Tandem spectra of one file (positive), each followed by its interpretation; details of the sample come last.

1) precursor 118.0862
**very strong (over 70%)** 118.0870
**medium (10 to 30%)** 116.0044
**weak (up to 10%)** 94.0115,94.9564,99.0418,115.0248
Best ion formula, uncertain: C5H12NO2+. Observed at 2.1 min.

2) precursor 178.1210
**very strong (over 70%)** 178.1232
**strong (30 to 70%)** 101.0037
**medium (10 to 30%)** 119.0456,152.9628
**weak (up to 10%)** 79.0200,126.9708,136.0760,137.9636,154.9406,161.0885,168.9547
Best ion formula, uncertain: C11H16NO+. A better scan would help confirm this. Observed at 2.1 min.

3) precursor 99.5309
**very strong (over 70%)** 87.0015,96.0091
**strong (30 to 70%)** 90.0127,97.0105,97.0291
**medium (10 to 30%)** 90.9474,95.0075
Formula: undetermined. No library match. Observed at 2.2 min.

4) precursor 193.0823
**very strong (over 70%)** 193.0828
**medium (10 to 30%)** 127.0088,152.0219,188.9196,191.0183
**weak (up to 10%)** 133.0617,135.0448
Best ion formula, uncertain: C9H14NaO3+. This ion alone may not settle the call. Observed at 2.2 min.

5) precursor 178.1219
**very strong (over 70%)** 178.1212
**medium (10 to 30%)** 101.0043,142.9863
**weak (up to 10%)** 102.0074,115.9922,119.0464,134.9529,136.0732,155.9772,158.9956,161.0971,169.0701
Best ion formula, uncertain: C11H16NO+. A better scan would help confirm this. Observed at 2.2 min.

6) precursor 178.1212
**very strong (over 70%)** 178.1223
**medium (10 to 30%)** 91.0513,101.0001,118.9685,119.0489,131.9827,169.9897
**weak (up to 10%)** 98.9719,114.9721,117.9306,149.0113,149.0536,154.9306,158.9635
Best ion formula, uncertain: C11H16NO+. A better scan would help confirm this. Observed at 2.2 min.

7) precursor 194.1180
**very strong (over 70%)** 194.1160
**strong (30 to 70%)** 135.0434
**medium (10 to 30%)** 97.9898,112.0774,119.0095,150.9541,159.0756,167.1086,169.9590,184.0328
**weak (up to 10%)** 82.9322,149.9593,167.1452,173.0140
Best ion formula, uncertain: C11H16NO2+. A better scan would help confirm this. Observed at 2.3 min.

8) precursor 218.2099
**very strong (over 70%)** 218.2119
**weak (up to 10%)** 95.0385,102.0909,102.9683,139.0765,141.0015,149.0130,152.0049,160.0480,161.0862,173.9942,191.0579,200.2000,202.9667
Best ion formula, uncertain: C12H28NO2+. A better scan would help confirm this. Observed at 2.4 min.

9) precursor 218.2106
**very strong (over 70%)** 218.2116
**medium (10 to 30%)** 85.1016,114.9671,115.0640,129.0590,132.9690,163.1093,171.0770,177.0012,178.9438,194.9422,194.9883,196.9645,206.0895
Best ion formula, uncertain: C12H28NO2+. A better scan would help confirm this. Observed at 2.4 min.

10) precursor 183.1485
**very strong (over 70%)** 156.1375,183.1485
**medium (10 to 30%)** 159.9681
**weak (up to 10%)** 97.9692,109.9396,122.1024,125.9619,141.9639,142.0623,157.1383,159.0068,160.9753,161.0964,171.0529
C10H19N2O+; most likely C10H18N2O as [M+H]+. No structure assigned. A better scan would help confirm this. (p = 0.91). Observed at 2.5 min.
Fragment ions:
  183.1485 C10H19N2O+ precursor
  156.1375 C9H18NO+ loss of HCN

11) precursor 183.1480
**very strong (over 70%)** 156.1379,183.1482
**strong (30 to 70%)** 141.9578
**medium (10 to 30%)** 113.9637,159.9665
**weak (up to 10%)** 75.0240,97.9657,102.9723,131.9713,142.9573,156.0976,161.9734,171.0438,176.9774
C10H19N2O+; most likely C10H18N2O as [M+H]+. No structure assigned. A better scan would help confirm this. (p = 0.85). Observed at 2.6 min.
Fragment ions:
  183.1482 C10H19N2O+ precursor
  156.1379 C9H18NO+ loss of HCN

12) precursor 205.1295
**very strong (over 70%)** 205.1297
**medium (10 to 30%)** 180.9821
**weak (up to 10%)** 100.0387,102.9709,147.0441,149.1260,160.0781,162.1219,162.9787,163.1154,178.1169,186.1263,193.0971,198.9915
Composition C10H18N2NaO+; not identified further. A better scan would help confirm this. Observed at 2.6 min.

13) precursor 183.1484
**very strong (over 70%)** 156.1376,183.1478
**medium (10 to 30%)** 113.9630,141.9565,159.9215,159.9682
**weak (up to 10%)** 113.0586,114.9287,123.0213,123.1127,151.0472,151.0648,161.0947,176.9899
C10H19N2O+; most likely C10H18N2O as [M+H]+. No structure assigned. A better scan would help confirm this. (p = 0.86). Observed at 2.6 min.
Fragment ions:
  183.1478 C10H19N2O+ precursor
  156.1376 C9H18NO+ loss of HCN

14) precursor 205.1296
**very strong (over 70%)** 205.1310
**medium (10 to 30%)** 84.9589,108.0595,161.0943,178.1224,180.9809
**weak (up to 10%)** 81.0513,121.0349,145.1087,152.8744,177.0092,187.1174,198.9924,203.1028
Composition C10H18N2NaO+; not identified further. A better scan would help confirm this. Observed at 2.6 min.

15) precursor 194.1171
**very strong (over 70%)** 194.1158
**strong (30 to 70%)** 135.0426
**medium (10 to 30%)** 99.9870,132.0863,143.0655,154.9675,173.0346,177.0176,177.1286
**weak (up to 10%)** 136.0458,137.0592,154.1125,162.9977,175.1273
Best ion formula, uncertain: C11H16NO2+. Observed at 2.8 min.

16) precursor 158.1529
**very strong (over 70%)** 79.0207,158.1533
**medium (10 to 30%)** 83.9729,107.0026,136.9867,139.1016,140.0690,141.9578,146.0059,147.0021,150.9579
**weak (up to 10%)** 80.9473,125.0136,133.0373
Best ion formula, uncertain: C9H20NO+. A better scan would help confirm this. Much of the strong signal is not assigned to this ion. Observed at 3.1 min.

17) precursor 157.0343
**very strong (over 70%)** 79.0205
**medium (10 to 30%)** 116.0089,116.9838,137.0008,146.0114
Composition C4H13O2S2+; not identified further. A better scan would help confirm this. (p = 0.91). Observed at 3.2 min.
Fragment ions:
  79.0205 C2H7OS+ loss of C2H6OS

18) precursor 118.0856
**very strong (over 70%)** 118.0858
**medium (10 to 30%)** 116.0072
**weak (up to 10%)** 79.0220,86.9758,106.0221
Best ion formula, uncertain: C5H12NO2+. A better scan would help confirm this. Observed at 3.2 min.

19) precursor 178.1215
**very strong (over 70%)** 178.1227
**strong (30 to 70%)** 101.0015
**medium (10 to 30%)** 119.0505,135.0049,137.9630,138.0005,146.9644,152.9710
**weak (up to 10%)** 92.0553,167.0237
Best ion formula, uncertain: C11H16NO+. A better scan would help confirm this. Observed at 3.4 min.

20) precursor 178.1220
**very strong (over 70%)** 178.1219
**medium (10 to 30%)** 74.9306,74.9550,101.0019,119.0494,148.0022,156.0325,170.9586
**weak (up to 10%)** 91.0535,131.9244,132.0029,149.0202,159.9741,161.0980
Best ion formula, uncertain: C11H16NO+. A better scan would help confirm this. Observed at 3.4 min.

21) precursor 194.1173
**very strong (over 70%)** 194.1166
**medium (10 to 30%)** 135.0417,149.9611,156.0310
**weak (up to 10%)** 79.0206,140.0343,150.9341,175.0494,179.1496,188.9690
Best ion formula, uncertain: C11H16NO2+. A better scan would help confirm this. Observed at 3.4 min.

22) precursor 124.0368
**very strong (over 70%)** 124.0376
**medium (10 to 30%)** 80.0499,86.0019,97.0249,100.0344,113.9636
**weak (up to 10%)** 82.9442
Best ion formula, uncertain: C4H7NNaO2+. A better scan would help confirm this. Observed at 3.4 min.

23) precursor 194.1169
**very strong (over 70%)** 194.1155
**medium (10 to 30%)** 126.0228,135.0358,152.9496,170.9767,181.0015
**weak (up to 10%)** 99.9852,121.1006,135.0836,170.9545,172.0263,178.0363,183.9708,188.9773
Best ion formula, uncertain: C11H16NO2+. A better scan would help confirm this. Observed at 3.4 min.

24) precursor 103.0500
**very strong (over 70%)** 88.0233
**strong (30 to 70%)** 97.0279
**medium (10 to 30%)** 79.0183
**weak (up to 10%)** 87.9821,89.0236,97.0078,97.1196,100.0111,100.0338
Best ion formula, uncertain: C3H7N2O2+. A better scan would help confirm this. Much of the strong signal is not assigned to this ion. Observed at 3.8 min.

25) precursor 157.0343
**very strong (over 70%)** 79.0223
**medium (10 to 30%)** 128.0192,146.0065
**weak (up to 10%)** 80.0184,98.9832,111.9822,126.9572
Best ion formula, uncertain: C4H13O2S2+. A better scan would help confirm this. (p = 0.82). Observed at 3.8 min.
Fragment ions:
  79.0223 C2H7OS+ loss of C2H6OS

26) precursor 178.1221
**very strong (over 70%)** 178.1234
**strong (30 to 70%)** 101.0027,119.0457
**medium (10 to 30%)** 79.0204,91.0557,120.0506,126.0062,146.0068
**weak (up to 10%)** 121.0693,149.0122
Composition C11H16NO+; not identified further. A better scan would help confirm this. Observed at 3.9 min.

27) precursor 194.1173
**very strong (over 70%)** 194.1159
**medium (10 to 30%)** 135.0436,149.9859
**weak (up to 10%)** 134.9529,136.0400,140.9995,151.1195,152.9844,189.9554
C11H16NO2+; most likely C11H15NO2 as [M+H]+. No structure assigned. Observed at 4.0 min.

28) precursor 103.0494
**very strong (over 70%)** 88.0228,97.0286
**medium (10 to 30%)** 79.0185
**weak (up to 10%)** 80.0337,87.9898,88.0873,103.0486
Best ion formula, uncertain: C3H7N2O2+. A better scan would help confirm this. Much of the strong signal is not assigned to this ion. Observed at 4.1 min.

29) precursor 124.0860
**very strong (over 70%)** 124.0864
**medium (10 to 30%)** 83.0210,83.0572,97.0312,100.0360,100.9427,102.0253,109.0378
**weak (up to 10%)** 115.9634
Best ion formula, uncertain: C6H10N3+. A better scan would help confirm this. Observed at 4.4 min.

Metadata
Instrument: maXis
Run type: blank
Data set: CalTech murine model autism study
